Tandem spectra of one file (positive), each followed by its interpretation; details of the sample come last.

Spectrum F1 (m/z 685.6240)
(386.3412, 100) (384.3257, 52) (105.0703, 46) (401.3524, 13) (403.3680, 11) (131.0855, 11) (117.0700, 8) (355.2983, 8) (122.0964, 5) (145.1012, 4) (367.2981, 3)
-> Best ion formula, uncertain: C44H81N2O3+. It comes off at 34.1 min.

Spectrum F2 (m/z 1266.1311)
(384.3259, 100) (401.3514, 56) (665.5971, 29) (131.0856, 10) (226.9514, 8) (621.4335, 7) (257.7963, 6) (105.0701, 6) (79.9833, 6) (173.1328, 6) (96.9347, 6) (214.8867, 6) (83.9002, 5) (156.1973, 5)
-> Fragments with one fitting formula: 173.1328 C13H17+, 131.0856 C10H11+, 105.0701 C8H9+. It comes off at 34.2 min.

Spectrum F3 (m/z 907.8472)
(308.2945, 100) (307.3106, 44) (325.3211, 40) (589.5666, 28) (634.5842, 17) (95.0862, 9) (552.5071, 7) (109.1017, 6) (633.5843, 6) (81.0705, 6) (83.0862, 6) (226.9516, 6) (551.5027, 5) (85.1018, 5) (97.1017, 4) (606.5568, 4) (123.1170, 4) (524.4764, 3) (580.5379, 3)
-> Fragments with one fitting formula: 109.1017 C8H13+, 95.0862 C7H11+, 83.0862 C6H11+, 81.0705 C6H9+. It comes off at 34.3 min.

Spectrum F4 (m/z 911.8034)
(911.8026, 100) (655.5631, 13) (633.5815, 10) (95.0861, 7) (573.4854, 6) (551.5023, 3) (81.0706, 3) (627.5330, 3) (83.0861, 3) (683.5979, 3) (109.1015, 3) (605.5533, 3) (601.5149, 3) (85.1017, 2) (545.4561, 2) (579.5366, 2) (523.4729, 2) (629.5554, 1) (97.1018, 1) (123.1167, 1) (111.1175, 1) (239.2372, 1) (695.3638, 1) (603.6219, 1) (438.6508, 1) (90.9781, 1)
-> Ion formula C57H108NaO6+; adduct and structure open. This ion alone may not settle the call. Confidence 0.93. It comes off at 34.3 min.
Peak formulas, by exact mass: 81.0706: C6H9+ | 83.0861: C6H11+ | 85.1017: C6H13+ | 95.0861: C7H11+ | 97.1018: C7H13+ | 109.1015: C8H13+ | 111.1175: C8H15+ | 123.1167: C9H15+ | 239.2372: C16H31O+ | 545.4561: C33H62NaO4+ | 551.5023: C33H68NaO4+ | 579.5366: C37H71O4+ | 605.5533: C39H73O4+ | 627.5330: C39H72NaO4+ | 633.5815: C39H78NaO4+ | 683.5979: C43H80NaO4+ | 911.8026: precursor

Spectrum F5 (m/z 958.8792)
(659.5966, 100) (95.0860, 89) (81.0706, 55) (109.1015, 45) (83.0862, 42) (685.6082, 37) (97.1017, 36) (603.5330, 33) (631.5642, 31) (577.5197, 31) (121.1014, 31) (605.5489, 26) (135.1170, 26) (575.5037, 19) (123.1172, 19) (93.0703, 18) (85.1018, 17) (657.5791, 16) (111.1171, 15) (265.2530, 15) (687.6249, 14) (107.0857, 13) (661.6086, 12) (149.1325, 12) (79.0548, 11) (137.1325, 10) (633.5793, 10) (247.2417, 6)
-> Ion formula C61H116NO6+; adduct and structure open. Confidence 1.00. It comes off at 34.3 min.
Peak formulas, by exact mass: 79.0548: C6H7+ | 81.0706: C6H9+ | 83.0862: C6H11+ | 85.1018: C6H13+ | 93.0703: C7H9+ | 95.0860: C7H11+ | 97.1017: C7H13+ | 107.0857: C8H11+ | 109.1015: C8H13+ | 111.1171: C8H15+ | 121.1014: C9H13+ | 123.1172: C9H15+ | 135.1170: C10H15+ | 137.1325: C10H17+ | 149.1325: C11H17+ | 265.2530: C18H33O+ | 575.5037: C37H67O4+ | 577.5197: C37H69O4+

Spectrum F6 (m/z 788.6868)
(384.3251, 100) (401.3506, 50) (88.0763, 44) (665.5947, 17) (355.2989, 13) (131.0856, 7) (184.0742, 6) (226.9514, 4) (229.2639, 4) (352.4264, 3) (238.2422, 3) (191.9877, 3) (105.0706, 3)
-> Fragments with one fitting formula: 131.0856 C10H11+, 88.0763 C4H10NO+. It comes off at 34.4 min.

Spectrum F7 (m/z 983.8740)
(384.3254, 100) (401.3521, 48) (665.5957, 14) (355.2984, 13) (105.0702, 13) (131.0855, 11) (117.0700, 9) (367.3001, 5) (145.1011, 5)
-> Fragments with one fitting formula: 131.0855 C10H11+, 117.0700 C9H9+, 105.0702 C8H9+. It comes off at 34.4 min.

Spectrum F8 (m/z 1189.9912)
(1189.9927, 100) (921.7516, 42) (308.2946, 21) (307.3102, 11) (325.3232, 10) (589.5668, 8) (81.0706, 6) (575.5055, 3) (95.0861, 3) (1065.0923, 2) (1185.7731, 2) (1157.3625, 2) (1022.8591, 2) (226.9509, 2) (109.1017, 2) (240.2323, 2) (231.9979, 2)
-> Fragments with one fitting formula: 95.0861 C7H11+, 81.0706 C6H9+. It comes off at 34.5 min.

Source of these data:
Source: Homo sapiens
Instrument: Exactive (Thermo Scientific)
Material: hepatoma cells
Strain: HepG2
Extract: chloroform/methanol
Treatment: untreated control
Data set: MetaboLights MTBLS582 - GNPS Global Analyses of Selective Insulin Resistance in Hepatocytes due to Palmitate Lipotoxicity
Keywords: Homo sapiens
MassIVE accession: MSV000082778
